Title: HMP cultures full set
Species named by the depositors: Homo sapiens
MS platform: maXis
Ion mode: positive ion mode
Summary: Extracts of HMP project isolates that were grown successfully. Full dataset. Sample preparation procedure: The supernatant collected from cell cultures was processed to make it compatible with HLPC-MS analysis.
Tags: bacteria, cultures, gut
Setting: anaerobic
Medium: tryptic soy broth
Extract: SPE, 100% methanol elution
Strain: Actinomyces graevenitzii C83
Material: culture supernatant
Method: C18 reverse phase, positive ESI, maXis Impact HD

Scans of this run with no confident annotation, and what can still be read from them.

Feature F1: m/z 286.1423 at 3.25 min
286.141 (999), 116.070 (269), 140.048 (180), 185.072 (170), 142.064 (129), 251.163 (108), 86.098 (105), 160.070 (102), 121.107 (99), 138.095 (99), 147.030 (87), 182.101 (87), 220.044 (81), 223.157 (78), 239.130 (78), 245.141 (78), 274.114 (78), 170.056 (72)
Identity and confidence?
Ion formula probably C15H21NNaO3+. Another ion of the same compound would help confirm this.

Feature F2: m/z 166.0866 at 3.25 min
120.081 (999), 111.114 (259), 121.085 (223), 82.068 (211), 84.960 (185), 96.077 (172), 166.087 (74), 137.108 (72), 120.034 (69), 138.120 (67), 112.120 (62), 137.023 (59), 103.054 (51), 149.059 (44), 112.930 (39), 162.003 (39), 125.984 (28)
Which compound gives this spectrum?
Ion formula C9H12NO2+; adduct and structure open. Much of the strong signal is not assigned to this ion.

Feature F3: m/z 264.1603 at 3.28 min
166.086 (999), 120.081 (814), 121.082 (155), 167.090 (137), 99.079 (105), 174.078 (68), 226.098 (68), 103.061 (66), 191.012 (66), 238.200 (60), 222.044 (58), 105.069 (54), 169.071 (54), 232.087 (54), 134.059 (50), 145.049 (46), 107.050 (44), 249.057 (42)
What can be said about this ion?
Ion C15H22NO3+, likely [M+H]+ of C15H21NO3; structure open. Class: Carboxylic acids and derivatives. A better scan would help confirm this. Confidence 0.90.
Possible structures for C15H21NO3 [M+H]+ (probability): Phe-C6:0, CCCCCC(=O)NC(Cc1ccccc1)C(=O)O (0.19); 2-(4-methylpentanoylamino)-3-phenylpropanoic acid, CC(C)CCC(=O)NC(Cc1ccccc1)C(=O)O (0.12); other (0.69)
Assigned peaks: 166.086: C9H12NO2+ loss of C6H10O; 134.059: C8H8NO+ loss of C7H14O2; 120.081: C8H10N+ loss of C7H12O3; 107.050: C7H7O+ loss of C8H15NO2; 105.069: C8H9+ loss of C7H13NO3

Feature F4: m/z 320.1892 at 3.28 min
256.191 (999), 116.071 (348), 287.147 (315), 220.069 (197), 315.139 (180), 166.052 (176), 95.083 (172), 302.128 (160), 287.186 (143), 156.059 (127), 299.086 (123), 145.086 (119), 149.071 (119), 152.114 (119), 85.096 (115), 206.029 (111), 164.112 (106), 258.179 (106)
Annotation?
Ion formula C15H30NO4S+; adduct and structure open. A better scan would help confirm this.

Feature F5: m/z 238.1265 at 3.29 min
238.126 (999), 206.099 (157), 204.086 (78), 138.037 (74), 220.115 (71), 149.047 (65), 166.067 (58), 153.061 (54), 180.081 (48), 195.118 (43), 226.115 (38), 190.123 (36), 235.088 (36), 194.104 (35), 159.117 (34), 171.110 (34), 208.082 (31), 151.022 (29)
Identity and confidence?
Losses from the precursor: H2O to 220.115, CH4S to 190.123. By mass alone: 159.117 C12H15+. No formula scored well. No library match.

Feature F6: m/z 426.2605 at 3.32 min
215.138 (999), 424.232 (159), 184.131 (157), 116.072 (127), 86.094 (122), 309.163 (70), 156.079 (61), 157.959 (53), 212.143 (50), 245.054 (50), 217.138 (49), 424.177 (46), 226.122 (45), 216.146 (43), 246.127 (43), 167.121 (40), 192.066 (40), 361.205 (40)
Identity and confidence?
Ion C21H36N3O6+, likely [M+H]+ of C21H35N3O6; structure open. A better scan would help confirm this. Confidence 0.71.
Assigned peaks: 226.122: C15H16NO+; 215.138: C10H19N2O3+; 212.143: C15H18N+; 192.066: C10H10NO3+

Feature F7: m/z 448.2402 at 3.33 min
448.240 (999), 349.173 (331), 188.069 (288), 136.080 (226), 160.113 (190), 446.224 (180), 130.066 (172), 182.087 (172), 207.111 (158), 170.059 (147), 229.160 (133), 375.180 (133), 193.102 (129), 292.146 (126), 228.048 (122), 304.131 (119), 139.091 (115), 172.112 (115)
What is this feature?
Ion formula probably C21H35N3NaO6+. Another ion of the same compound would help confirm this. Confidence 0.63.
Assigned peaks: 448.240: precursor; 375.180: C19H28NaO6+ loss of C2H7N3; 349.173: C16H26N2NaO5+ loss of C5H9NO; 292.146: C18H18N3O+ loss of C3H17NaO5; 229.160: C16H21O+; 228.048: C7H11NNaO6+; 207.111: C9H16N2NaO2+; 193.102: C15H13+; 188.069: C9H11NNaO2+; 172.112: C12H14N+; 170.059: C9H9NNaO+; 160.113: C11H14N+; 130.066: C9H8N+

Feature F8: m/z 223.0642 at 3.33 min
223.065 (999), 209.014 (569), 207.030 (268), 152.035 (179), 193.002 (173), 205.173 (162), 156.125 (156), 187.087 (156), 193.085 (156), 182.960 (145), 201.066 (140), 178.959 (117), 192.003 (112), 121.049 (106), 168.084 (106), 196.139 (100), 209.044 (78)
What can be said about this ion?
Likely siloxane background ion. A better scan would help confirm this. Confidence 0.93.

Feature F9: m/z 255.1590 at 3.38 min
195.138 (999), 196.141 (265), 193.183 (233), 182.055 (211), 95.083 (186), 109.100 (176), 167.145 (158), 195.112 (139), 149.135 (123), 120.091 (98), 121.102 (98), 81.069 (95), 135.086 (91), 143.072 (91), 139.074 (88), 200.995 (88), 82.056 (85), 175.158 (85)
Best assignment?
Ion formula probably C14H23O4+.

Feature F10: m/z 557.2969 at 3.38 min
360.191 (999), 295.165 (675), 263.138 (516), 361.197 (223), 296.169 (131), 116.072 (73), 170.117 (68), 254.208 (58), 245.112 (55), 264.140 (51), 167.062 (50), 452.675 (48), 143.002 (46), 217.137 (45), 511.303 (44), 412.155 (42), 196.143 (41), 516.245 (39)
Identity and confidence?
Ion C29H41N4O7+, likely [M+H]+ of C29H40N4O7; structure open. Confidence 0.77.
Assigned peaks: 360.191: C19H26N3O4+ loss of C10H15NO3; 295.165: C15H23N2O4+; 263.138: C14H19N2O3+; 245.112: C10H17N2O5+; 196.143: C10H18N3O+; 170.117: C9H16NO2+

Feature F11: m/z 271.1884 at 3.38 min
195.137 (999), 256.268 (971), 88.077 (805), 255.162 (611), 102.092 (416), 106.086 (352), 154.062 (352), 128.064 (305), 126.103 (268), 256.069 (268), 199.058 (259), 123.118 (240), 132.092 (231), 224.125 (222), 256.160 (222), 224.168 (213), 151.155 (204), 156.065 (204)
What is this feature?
By mass alone: 106.086 C4H12NO2+. No formula scored well. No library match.

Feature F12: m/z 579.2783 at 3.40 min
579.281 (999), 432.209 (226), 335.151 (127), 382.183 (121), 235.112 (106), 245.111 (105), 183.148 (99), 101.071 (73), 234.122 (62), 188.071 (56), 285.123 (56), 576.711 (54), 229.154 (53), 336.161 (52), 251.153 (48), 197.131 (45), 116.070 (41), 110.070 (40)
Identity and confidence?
Ion C29H40N4NaO7+, likely [M+Na]+ of C29H40N4O7; structure open. Another ion of the same compound would help confirm this. Confidence 0.73.
Assigned peaks: 579.281: precursor; 432.209: C20H31N3NaO6+ loss of C9H9NO; 336.161: C21H22NO3+; 235.112: C17H15O+; 188.071: C11H10NO2+; 116.070: C5H10NO2+; 101.071: C4H9N2O+

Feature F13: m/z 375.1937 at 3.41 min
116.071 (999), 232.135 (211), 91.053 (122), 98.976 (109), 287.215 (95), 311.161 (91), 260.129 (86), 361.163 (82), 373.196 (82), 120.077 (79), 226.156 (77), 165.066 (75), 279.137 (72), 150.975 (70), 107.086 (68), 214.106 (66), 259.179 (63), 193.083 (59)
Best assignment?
Ion C20H27N2O5+, likely [M+H]+ of C20H26N2O5; structure open. A better scan would help confirm this. Confidence 0.72.
Assigned peaks: 311.161: C15H23N2O5+ loss of C5H4; 279.137: C19H19O2+ loss of CH8N2O3; 260.129: C15H18NO3+ loss of C5H9NO2; 259.179: C16H23N2O+ loss of C4H4O4; 232.135: C14H18NO2+ loss of C6H9NO3; 214.106: C10H16NO4+ loss of C10H11NO; 193.083: C6H13N2O5+ loss of C14H14; 165.066: C8H9N2O2+; 116.071: C5H10NO2+; 107.086: C8H11+

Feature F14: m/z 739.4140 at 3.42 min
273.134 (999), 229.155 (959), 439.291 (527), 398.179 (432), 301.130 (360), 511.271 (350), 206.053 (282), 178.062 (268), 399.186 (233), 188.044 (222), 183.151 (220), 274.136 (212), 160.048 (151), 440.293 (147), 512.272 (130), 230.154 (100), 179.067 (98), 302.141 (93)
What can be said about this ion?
Ion C37H55N8O8+, likely [M+H]+ of C37H54N8O8; structure open. A better scan would help confirm this. Confidence 0.77.
Assigned peaks: 511.271: C30H39O7+; 230.154: C15H20NO+; 229.155: C11H21N2O3+; 178.062: C8H8N3O2+

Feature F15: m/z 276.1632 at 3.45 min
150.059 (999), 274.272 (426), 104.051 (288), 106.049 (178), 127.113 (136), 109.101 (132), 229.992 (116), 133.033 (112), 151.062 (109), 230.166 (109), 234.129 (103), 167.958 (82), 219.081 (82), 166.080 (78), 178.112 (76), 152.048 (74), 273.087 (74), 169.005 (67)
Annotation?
Tentatively Met-C8:0, CCCCCCCC(=O)NC(CCSC)C(=O)O (C13H25NO3S, [M+H]+). Confidence 0.60.
Possible structures for C13H25NO3S [M+H]+ (probability): Met-C8:0, CCCCCCCC(=O)NC(CCSC)C(=O)O (0.60); other (0.40)
Assigned peaks: 150.059: C5H12NO2S+ loss of C8H14O; 133.033: C5H9O2S+ loss of C8H17NO; 127.113: C8H15O+ loss of C5H11NO2S; 109.101: C8H13+ loss of C5H13NO3S; 106.049: C3H8NO3+ loss of C10H18S; 104.051: C7H6N+ loss of C6H20O3S

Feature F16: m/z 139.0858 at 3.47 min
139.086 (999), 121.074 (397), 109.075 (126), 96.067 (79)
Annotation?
Ion formula probably C7H11N2O+.

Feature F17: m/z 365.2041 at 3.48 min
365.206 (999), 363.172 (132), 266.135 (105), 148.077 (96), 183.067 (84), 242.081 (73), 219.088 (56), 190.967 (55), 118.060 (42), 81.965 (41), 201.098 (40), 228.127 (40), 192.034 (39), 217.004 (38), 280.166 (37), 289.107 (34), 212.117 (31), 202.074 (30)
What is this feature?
Ion formula probably C17H30N2NaO5+. Another ion of the same compound would help confirm this.

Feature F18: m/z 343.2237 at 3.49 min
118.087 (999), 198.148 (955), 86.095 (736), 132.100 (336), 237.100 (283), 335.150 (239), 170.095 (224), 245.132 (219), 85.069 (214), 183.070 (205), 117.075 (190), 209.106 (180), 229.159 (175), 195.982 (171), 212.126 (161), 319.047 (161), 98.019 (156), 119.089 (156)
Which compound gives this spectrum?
Ion formula C17H31N2O5+; adduct and structure open. A better scan would help confirm this.

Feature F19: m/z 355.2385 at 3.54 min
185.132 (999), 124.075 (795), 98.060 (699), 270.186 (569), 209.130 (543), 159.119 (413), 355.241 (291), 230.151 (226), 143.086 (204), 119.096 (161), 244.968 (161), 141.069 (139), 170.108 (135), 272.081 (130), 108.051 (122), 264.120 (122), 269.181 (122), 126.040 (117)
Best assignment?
Ion C22H31N2O2+, likely [M+H]+ of C22H30N2O2; structure open. Confidence 0.81.
Assigned peaks: 355.241: precursor; 270.186: C18H24NO+ loss of C4H7NO; 185.132: C14H17+ loss of C8H14N2O2; 170.108: C13H14+•; 143.086: C11H11+; 141.069: C11H9+; 124.075: C7H10NO+; 98.060: C5H8NO+

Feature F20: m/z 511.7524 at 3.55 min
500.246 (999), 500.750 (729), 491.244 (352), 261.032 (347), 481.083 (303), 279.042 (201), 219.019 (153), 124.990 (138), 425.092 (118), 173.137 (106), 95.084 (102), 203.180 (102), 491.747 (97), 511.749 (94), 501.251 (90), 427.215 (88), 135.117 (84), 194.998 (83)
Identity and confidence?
By mass alone: 135.117 C10H15+. No formula scored well. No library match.

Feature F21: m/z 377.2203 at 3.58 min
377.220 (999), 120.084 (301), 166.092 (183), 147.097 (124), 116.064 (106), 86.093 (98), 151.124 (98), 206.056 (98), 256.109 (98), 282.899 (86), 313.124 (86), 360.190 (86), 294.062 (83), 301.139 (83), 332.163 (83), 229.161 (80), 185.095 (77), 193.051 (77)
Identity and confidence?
Ion formula probably C22H30N2NaO2+. Another ion of the same compound would help confirm this.

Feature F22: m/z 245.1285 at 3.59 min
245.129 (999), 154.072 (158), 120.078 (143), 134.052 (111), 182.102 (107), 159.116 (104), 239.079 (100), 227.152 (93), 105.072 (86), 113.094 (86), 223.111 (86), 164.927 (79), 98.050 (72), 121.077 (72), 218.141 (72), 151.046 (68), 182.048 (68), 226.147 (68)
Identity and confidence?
Ion C14H17N2O2+, likely [M+H]+ of C14H16N2O2; structure open.

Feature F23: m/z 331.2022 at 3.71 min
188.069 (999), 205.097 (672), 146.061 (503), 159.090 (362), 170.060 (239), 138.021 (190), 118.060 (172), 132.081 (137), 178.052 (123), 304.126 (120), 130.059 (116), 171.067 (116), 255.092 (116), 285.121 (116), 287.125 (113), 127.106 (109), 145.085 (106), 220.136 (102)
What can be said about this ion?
[M+H]+ of C19H26N2O3; a weak lead is Trp-C8:0, CCCCCCCC(=O)NC(Cc1c[nH]c2ccccc12)C(=O)O or something close to it. Class: Carboxylic acids and derivatives. Confidence 0.58.
Possible structures for C19H26N2O3 [M+H]+ (probability): Trp-C8:0, CCCCCCCC(=O)NC(Cc1c[nH]c2ccccc12)C(=O)O (0.14); other (0.86)
Assigned peaks: 205.097: C11H13N2O2+ loss of C8H14O; 188.069: C11H10NO2+ loss of C8H17NO; 170.060: C11H8NO+ loss of C8H19NO2; 146.061: C9H8NO+ loss of C10H19NO2; 145.085: C7H13O3+ loss of C12H14N2; 132.081: C9H10N+ loss of C10H17NO3

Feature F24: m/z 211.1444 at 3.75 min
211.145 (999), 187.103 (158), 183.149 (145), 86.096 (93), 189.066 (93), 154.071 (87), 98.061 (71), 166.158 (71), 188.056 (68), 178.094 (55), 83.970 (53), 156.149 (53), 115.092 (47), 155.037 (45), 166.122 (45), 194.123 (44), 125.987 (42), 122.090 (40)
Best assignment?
Ion C11H19N2O2+, likely [M+H]+ of C11H18N2O2; structure open.

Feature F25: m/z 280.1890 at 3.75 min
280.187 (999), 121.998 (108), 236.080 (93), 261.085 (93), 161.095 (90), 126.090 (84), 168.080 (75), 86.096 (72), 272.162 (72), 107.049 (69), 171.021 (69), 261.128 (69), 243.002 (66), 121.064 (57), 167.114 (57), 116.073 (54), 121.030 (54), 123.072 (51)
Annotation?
Ion formula C14H27NNaO3+; adduct and structure open. Another ion of the same compound would help confirm this.
